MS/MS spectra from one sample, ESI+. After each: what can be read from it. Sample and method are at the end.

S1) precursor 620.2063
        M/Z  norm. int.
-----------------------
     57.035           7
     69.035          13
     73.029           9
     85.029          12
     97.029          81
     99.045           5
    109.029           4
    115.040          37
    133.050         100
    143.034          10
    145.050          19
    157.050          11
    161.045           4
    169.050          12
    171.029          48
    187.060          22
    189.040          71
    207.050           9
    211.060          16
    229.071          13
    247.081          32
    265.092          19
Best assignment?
Low-mass fragments fit 85.029 C4H5O2+, 73.029 C3H5O2+, 57.035 C3H5O+. Observed at 176 s.

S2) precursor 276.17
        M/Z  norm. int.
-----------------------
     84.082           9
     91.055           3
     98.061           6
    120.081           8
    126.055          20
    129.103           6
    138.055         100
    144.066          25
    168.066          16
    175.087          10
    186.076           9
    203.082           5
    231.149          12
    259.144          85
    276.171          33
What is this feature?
Low-mass fragments fit 84.082 C5H10N+. Observed at 177 s.

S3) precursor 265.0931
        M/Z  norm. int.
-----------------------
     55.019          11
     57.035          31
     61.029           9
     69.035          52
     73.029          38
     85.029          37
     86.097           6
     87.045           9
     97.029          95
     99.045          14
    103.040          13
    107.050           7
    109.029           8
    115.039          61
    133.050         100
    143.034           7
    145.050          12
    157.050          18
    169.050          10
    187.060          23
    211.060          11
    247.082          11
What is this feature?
Possibly a dimer of the ion at 133.050. Low-mass fragments fit 87.045 C4H7O2+, 86.097 C5H12N+, 85.029 C4H5O2+, 73.029 C3H5O2+, 61.029 C2H5O2+, 57.035 C3H5O+, 55.019 C3H3O+. Observed at 180 s.

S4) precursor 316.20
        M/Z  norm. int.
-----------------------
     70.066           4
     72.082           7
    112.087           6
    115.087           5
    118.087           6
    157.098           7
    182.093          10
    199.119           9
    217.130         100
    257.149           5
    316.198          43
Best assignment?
Low-mass fragments fit 118.087 C5H12NO2+, 72.082 C4H10N+. Observed at 184 s.

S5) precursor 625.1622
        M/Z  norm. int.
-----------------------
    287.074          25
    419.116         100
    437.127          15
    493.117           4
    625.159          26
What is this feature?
Not annotated. Observed at 188 s.

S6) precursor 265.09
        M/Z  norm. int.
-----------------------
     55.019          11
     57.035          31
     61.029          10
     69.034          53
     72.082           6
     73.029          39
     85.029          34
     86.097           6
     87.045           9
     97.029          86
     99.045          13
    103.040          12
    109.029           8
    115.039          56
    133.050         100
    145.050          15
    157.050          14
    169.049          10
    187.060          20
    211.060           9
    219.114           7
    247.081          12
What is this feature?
Possibly a dimer of the ion at 133.050. Low-mass fragments fit 87.045 C4H7O2+, 86.097 C5H12N+, 85.029 C4H5O2+, 73.029 C3H5O2+, 72.082 C4H10N+, 61.029 C2H5O2+, 57.035 C3H5O+, 55.019 C3H3O+. Observed at 188 s.

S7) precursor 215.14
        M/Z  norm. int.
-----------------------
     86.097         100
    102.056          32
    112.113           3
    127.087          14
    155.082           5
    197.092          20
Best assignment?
Low-mass fragments fit 102.056 C4H8NO2+, 86.097 C5H12N+. Often a marker: 86.097 (leucine or isoleucine immonium); isomers are possible. Observed at 189 s.

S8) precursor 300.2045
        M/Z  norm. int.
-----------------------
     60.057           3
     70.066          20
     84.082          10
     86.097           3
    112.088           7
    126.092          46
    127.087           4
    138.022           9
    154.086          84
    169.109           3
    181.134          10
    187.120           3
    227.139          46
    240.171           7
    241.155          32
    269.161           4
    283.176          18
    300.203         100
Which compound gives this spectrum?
Low-mass fragments fit 84.082 C5H10N+, 70.066 C4H8N+. Often a marker: 70.066 (proline immonium); isomers are possible. Observed at 190 s.

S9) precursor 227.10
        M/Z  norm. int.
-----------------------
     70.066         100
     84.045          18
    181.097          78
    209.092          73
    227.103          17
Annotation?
Low-mass fragments fit 84.045 C4H6NO+, 70.066 C4H8N+. Often a marker: 84.045 (glutamate or glutamine fragment), 70.066 (proline immonium); isomers are possible. Observed at 192 s.

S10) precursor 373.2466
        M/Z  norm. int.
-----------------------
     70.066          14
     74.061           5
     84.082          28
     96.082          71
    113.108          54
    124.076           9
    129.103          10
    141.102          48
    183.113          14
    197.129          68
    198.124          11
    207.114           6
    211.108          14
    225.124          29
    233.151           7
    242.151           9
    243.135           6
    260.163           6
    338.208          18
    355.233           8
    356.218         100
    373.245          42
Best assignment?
Low-mass fragments fit 113.108 C6H13N2+, 96.082 C6H10N+, 84.082 C5H10N+, 74.061 C3H8NO+, 70.066 C4H8N+. Often a marker: 84.082 (lysine or pipecolate immonium); isomers are possible. Observed at 195 s.

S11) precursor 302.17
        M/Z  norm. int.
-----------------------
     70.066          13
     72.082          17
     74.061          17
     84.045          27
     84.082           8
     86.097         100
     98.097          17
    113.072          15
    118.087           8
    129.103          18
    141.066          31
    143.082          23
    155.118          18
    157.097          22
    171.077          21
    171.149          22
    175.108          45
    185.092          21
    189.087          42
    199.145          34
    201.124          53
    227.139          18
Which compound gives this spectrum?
Low-mass fragments fit 118.087 C5H12NO2+, 98.097 C6H12N+, 86.097 C5H12N+, 84.082 C5H10N+, 84.045 C4H6NO+, 74.061 C3H8NO+, 72.082 C4H10N+, 70.066 C4H8N+. Often a marker: 86.097 (leucine or isoleucine immonium), 84.045 (glutamate or glutamine fragment); isomers are possible. Observed at 197 s.

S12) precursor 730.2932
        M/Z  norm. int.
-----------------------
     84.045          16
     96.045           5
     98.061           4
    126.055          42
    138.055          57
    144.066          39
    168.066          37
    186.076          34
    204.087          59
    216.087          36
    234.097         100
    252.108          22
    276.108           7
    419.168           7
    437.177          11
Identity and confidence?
Low-mass fragments fit 84.045 C4H6NO+. Often a marker: 84.045 (glutamate or glutamine fragment); isomers are possible. Observed at 197 s.

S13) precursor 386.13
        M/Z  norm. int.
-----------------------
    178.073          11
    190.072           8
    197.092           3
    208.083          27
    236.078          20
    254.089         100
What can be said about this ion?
Not annotated. Observed at 198 s.

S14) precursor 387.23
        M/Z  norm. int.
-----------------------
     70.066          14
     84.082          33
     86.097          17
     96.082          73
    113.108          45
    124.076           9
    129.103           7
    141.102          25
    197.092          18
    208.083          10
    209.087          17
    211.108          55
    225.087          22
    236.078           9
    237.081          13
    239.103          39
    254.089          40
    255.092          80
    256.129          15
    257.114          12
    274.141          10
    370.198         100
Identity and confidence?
Low-mass fragments fit 113.108 C6H13N2+, 96.082 C6H10N+, 86.097 C5H12N+, 84.082 C5H10N+, 70.066 C4H8N+. Often a marker: 86.097 (leucine or isoleucine immonium), 84.082 (lysine or pipecolate immonium); isomers are possible. Observed at 199 s.

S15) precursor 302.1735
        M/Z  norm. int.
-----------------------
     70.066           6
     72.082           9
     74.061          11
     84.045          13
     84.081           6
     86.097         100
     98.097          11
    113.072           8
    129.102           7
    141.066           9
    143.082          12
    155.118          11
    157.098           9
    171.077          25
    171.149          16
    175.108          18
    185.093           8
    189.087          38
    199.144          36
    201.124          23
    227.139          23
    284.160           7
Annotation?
Low-mass fragments fit 98.097 C6H12N+, 86.097 C5H12N+, 84.081 C5H10N+, 84.045 C4H6NO+, 74.061 C3H8NO+, 72.082 C4H10N+, 70.066 C4H8N+. Often a marker: 86.097 (leucine or isoleucine immonium); isomers are possible. Observed at 199 s.

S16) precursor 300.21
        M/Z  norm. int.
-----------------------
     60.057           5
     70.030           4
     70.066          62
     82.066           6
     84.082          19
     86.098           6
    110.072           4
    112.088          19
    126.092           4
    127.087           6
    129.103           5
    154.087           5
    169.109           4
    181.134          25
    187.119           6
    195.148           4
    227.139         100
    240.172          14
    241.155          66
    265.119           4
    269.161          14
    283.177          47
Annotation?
Low-mass fragments fit 86.098 C5H12N+, 84.082 C5H10N+, 82.066 C5H8N+, 70.066 C4H8N+. Often a marker: 84.082 (lysine or pipecolate immonium), 70.066 (proline immonium); isomers are possible. Observed at 199 s.

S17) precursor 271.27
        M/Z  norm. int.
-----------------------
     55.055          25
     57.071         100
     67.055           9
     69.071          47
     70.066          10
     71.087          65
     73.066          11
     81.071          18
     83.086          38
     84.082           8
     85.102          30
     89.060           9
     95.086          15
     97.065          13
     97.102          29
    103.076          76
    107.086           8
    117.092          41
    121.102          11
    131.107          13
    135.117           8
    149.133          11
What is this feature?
Low-mass fragments fit 71.087 C5H11+, 70.066 C4H8N+, 69.071 C5H9+, 67.055 C5H7+, 57.071 C4H9+, 55.055 C4H7+. Observed at 203 s.

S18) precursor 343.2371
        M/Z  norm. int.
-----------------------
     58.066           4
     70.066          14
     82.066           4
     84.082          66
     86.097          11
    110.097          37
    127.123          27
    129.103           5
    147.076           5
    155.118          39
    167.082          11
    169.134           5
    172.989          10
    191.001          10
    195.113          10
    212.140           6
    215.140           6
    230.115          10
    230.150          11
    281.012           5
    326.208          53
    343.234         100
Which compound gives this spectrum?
Low-mass fragments fit 127.123 C7H15N2+, 86.097 C5H12N+, 84.082 C5H10N+, 82.066 C5H8N+, 70.066 C4H8N+, 58.066 C3H8N+. Often a marker: 86.097 (leucine or isoleucine immonium), 84.082 (lysine or pipecolate immonium), 70.066 (proline immonium); isomers are possible. Observed at 203 s.

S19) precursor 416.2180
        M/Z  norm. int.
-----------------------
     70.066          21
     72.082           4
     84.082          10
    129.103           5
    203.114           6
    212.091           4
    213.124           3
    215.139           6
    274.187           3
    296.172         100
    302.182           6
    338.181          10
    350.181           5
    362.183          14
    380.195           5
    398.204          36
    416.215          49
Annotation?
Low-mass fragments fit 84.082 C5H10N+, 70.066 C4H8N+. Often a marker: 70.066 (proline immonium); isomers are possible. Observed at 204 s.

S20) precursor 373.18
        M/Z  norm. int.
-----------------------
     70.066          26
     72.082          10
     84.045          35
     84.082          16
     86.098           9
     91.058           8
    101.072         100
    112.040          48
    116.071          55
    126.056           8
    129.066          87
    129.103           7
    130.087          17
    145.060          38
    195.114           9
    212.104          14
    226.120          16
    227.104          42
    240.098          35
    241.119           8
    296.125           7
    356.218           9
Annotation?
Low-mass fragments fit 116.071 C5H10NO2+, 101.072 C4H9N2O+, 86.098 C5H12N+, 84.082 C5H10N+, 84.045 C4H6NO+, 72.082 C4H10N+, 70.066 C4H8N+. Often a marker: 84.082 (lysine or pipecolate immonium), 84.045 (glutamate or glutamine fragment), 70.066 (proline immonium); isomers are possible. Observed at 205 s.

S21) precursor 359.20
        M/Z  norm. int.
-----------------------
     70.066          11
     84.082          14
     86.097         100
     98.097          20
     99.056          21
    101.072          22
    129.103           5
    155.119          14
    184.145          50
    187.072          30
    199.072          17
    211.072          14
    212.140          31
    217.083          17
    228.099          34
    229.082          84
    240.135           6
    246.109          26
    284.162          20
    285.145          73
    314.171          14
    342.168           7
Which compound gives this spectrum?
Low-mass fragments fit 101.072 C4H9N2O+, 98.097 C6H12N+, 86.097 C5H12N+, 84.082 C5H10N+, 70.066 C4H8N+. Often a marker: 86.097 (leucine or isoleucine immonium); isomers are possible. Observed at 208 s.

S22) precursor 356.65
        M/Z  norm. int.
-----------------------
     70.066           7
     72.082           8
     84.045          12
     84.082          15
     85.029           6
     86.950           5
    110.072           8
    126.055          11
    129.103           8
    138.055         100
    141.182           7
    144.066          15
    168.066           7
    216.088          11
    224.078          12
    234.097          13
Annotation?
Low-mass fragments fit 85.029 C4H5O2+, 84.082 C5H10N+, 84.045 C4H6NO+, 72.082 C4H10N+, 70.066 C4H8N+. Observed at 208 s.

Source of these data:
Organism or sample type: Streptomyces coelicolor
Acquired on: Diones UltiMate 3000
Preparation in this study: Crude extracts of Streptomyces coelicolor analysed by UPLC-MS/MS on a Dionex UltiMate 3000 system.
Study: Streptomyces data August 2019
Tags: Streptomyces
MassIVE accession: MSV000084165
